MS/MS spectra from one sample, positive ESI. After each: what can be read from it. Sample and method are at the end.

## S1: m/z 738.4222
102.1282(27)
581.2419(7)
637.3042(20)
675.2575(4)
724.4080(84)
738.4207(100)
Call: Low-mass fragments fit 102.1282 C6H16N+. Candidate ion formulas, none certain: C42H60NO10+, score 0.12. RT 160 s.

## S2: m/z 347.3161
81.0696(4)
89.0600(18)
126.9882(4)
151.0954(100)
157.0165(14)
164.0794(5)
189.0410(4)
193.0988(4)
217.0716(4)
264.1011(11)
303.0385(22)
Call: C20H43O4+; most likely C20H42O4 as [M+H]+. No structure assigned. RT 165 s.

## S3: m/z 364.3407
89.0605(17)
133.0863(7)
151.0962(100) C6H15O4+
347.3155(25) C20H43O4+ loss of NH3
364.3419(19) C20H46NO4+ (precursor)
Call: Likely 2-[2-(2-tetradecoxyethoxy)ethoxy]ethanol, CCCCCCCCCCCCCCOCCOCCOCCO or a close isomer (C20H42O4, [M+NH4]+). Likely class: Organooxygen compounds. RT 165 s.
Ranked candidates for C20H42O4 [M+NH4]+: 0.72 2-[2-(2-tetradecoxyethoxy)ethoxy]ethanol, CCCCCCCCCCCCCCOCCOCCOCCO; 0.28 other

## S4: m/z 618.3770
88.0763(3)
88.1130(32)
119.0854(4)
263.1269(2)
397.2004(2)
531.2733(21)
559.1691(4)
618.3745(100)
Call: Low-mass fragments fit 119.0854 C9H11+, 88.1130 C5H14N+, 88.0763 C4H10NO+. Candidate ion formulas, none certain: C38H52NO6+, score 0.18. RT 169 s.

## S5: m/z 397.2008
117.0713(3)
119.0858(75) C9H11+
133.0640(14) C9H9O+
135.0797(7) C9H11O+
156.0800(3)
157.1016(3) C12H13+
207.1031(5) C12H15O3+ loss of C12H14O2
263.1285(26) C15H19O4+ loss of C9H10O
352.3255(6)
355.2514(3)
397.1997(100) C24H29O5+ (precursor)
Call: The ion is C24H29O5+. RT 170 s.
Ranked candidates for C24H30O6 [M+H-H2O]+: 0.21 Dimethyldibenzylidene sorbitol, Cc1ccc(C2OC3COC(c4ccc(C)c(C)c4)OC3C(C(O)CO)O2)cc1C; 0.04 Cc1ccc(C)c(C2OC3COC(c4cc(C)ccc4C)OC3C(C(O)CO)O2)c1; 0.75 other

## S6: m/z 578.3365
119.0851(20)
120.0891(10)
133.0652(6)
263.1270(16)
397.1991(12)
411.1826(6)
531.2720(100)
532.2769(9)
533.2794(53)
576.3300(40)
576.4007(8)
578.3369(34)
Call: Precursor loses C2H7N to 533.2794. Low-mass fragments fit 119.0851 C9H11+. RT 173 s.

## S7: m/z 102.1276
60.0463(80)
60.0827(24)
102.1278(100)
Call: Best ion formula, uncertain: C6H16N+. RT 175 s.

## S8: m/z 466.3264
239.1477(6)
294.3159(35) C20H40N+ loss of C3H9O6P
312.3264(18) C20H42NO+ loss of C3H7O5P
379.2817(62)
392.2961(5)
448.3196(12) C23H47NO5P+ loss of H2O
449.3864(4)
466.3285(100) C23H49NO6P+ (precursor)
Call: Best ion formula, uncertain: C23H49NO6P+. A better scan would help confirm this. RT 178 s.

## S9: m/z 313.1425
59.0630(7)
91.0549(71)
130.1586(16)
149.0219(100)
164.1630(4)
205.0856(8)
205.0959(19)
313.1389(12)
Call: Best ion formula, uncertain: C19H21O4+. A better scan would help confirm this. RT 180 s.

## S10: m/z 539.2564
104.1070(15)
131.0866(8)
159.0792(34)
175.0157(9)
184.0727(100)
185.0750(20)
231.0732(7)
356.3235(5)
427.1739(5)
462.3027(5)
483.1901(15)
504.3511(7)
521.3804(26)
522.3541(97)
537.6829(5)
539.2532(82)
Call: Low-mass fragments fit 131.0866 C10H11+, 104.1070 C5H14NO+. RT 180 s.

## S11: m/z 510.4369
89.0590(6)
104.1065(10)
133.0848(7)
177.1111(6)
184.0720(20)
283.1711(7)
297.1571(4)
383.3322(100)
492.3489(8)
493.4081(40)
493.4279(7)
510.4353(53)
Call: Best ion formula, uncertain: C27H60NO7+. The call may need more than this one scan. RT 182 s.

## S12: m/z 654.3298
525.1781(8) C25H35O8P2+ loss of C8H19N
531.2708(7)
581.2413(37) C29H43O8P2+ loss of C4H11N
630.3796(16)
637.3052(100) C33H51O8P2+ loss of NH3
654.3301(24) C33H54NO8P2+ (precursor)
Call: [M+NH4]+ of C33H50O8P2; best candidate, uncertain: CC(C)(C)c1ccc(OP2(=O)OCC3(CO2)COP(=O)(Oc2ccc(C(C)(C)C)cc2C(C)(C)C)OC3)c(C(C)(C)C)c1. RT 184 s.
Ranked candidates for C33H50O8P2 [M+NH4]+: 0.61 CC(C)(C)c1ccc(OP2(=O)OCC3(CO2)COP(=O)(Oc2ccc(C(C)(C)C)cc2C(C)(C)C)OC3)c(C(C)(C)C)c1; 0.39 other

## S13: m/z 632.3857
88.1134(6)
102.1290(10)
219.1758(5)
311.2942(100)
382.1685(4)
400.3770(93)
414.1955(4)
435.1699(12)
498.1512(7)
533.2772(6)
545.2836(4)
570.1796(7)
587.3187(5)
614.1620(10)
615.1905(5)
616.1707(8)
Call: Candidate ion formulas, none certain: C28H58NO14+, score 0.17. RT 186 s.

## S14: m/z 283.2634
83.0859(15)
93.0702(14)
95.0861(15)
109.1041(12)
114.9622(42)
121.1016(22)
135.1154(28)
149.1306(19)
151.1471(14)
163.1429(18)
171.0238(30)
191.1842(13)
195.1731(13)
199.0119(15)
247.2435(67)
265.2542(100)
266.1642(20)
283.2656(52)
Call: The ion is C18H35O2+. RT 187 s.

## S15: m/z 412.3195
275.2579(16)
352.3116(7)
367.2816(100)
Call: Candidate ion formulas, none certain: C22H42N3O4+, score 0.28. RT 188 s.

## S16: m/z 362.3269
57.0722(5)
71.0869(4)
253.2525(25) C17H33O+ loss of C3H11NO3
271.2628(4) C17H35O2+ loss of C3H9NO2
327.2902(100) C20H39O3+ loss of H2O + NH3
345.3007(51) C20H41O4+ loss of NH3
351.3085(24)
362.3271(6) C20H44NO4+ (precursor)
Call: Likely the lipid MG 17:0 (C20H40O4, [M+NH4]+). RT 190 s.

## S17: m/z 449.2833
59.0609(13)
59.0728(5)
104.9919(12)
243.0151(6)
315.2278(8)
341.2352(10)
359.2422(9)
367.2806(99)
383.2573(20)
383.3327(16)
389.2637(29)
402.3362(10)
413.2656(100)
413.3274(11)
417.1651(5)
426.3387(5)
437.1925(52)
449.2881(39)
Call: Precursor loses C2H4O2 to 389.2637. Low-mass fragments fit 59.0609 C2H7N2+. RT 193 s.

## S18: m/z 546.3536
104.1069(5) C5H14NO+
184.0720(14)
341.3048(4) C21H41O3+
367.2781(3)
471.2535(16)
478.3309(4) C24H49NO6P+ loss of C2H5NaO
487.2814(27) C23H45NaO7P+ loss of C3H9N
496.3383(40) C24H51NO7P+ loss of C2H3Na
546.3530(100) C26H54NNaO7P+ (precursor)
Call: Tentatively the lipid LPC 18:0 (C26H54NO7P, [M+Na]+). RT 193 s.

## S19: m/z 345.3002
57.0735(7)
71.0887(11)
83.0857(9) C6H11+
95.0882(6)
97.1028(5)
199.0260(16)
234.0464(5)
253.2533(20) C17H33O+ loss of C3H8O3
262.9796(11)
271.2654(12) C17H35O2+ loss of C3H6O2
327.2886(100) C20H39O3+ loss of H2O
327.3213(4)
328.0824(50)
328.2114(10)
345.2976(34) C20H41O4+ (precursor)
Call: C20H41O4+; most likely C20H40O4 as [M+H]+. No structure assigned. Likely class: Glycerolipids. A better scan would help confirm this. RT 200 s.

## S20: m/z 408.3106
81.0189(6) CH5O4+
149.0230(100) C8H5O3+
150.0880(4)
167.0336(15) C8H7O4+
178.1207(4)
206.1514(4)
220.1668(6)
221.1749(11) C11H25O4+ loss of C13H17N
236.1618(23)
248.1614(5)
250.1777(52)
266.1743(14) C15H24NO3+ loss of C9H18O
279.1582(10) C16H23O4+ loss of C8H19N
327.2904(5) C20H39O3+ loss of C4H3NO
362.3033(12) C23H40NO2+ loss of CH2O2
391.2847(45) C24H39O4+ loss of NH3
408.3074(30) C24H42NO4+ (precursor)
Call: C24H42NO4+; most likely C24H38O4 as [M+NH4]+. No structure assigned. RT 200 s.
Ranked candidates for C24H38O4 [M+NH4]+: 0.30 Bis(2-ethylhexyl) terephthalate, CCCCC(CC)COC(=O)c1ccc(C(=O)OCC(CC)CCCC)cc1; 0.09 bis(2-ethylhexyl) benzene-1,3-dicarboxylate, CCCCC(CC)COC(=O)c1cccc(C(=O)OCC(CC)CCCC)c1; 0.06 dioctyl benzene-1,4-dicarboxylate, CCCCCCCCOC(=O)c1ccc(C(=O)OCCCCCCCC)cc1; 0.04 bis(6-methylheptyl) benzene-1,3-dicarboxylate, CC(C)CCCCCOC(=O)c1cccc(C(=O)OCCCCCC(C)C)c1; 0.04 dioctyl benzene-1,3-dicarboxylate, CCCCCCCCOC(=O)c1cccc(C(=O)OCCCCCCCC)c1; 0.47 other

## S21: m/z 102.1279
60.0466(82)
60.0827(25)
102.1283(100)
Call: Best ion formula, uncertain: C6H16N+. RT 203 s.

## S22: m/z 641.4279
184.0733(14)
219.1741(53) C15H23O+
560.4030(9) C28H60NNaO6P+ loss of C4H3NO
578.4180(100)
641.4273(27) C32H63N2NaO7P+ (precursor)
Call: Best ion formula, uncertain: C32H63N2NaO7P+. This ion alone may not settle the call. RT 206 s.

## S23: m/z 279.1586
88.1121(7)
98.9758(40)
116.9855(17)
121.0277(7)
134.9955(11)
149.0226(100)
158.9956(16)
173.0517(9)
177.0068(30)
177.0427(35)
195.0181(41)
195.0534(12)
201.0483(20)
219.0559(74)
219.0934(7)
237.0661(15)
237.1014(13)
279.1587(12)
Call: The ion is C16H23O4+. Possibly formed in the source. Much of the strong signal is not assigned to this ion. RT 207 s.

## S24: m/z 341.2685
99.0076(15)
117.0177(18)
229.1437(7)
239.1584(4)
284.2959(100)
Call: C20H37O4+; most likely C20H36O4 as [M+H]+. No structure assigned. Much of the strong signal is not assigned to this ion. RT 210 s.

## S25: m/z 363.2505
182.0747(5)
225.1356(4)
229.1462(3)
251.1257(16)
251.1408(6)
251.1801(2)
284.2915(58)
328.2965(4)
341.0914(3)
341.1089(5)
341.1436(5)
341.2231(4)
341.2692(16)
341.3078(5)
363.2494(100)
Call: Best ion formula, uncertain: C20H36NaO4+. RT 210 s.

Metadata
Source: Mus musculus
Preparation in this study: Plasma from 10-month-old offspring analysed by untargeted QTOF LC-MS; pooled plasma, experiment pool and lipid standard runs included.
Material: plasma
Treatment: maternal Mediterranean diet plus BPA
Time: 10 months
Data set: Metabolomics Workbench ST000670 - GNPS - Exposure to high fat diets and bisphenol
